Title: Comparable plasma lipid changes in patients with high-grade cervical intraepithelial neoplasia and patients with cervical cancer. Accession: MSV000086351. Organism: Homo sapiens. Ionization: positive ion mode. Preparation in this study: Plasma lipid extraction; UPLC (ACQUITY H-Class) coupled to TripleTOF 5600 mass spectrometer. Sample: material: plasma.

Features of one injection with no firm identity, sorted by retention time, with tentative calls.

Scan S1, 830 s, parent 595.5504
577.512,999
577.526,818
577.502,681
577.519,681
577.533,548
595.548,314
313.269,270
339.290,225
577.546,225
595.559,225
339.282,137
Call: Likely inorganic or metal-containing ion.

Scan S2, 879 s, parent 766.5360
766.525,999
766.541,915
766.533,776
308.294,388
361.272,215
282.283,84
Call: Ion formula probably C43H77NO8P+.
Candidates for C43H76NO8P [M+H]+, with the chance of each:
  CCCCCC=CCC=CCC=CCC=CCCCC(=O)OCC(O)COP(=O)(O)OCCNC(=O)CCCCCCCC=CCCCCCCCC: 0.11
  other: 0.89
Assigned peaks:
  766.541 = precursor
  766.533 = precursor
  361.272 = C23H37O3+
  308.294 = C20H38NO+

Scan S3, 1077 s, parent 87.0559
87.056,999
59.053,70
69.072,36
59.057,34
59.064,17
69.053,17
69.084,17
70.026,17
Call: Ion formula probably C3H7N2O+. This scan alone may not settle the call.
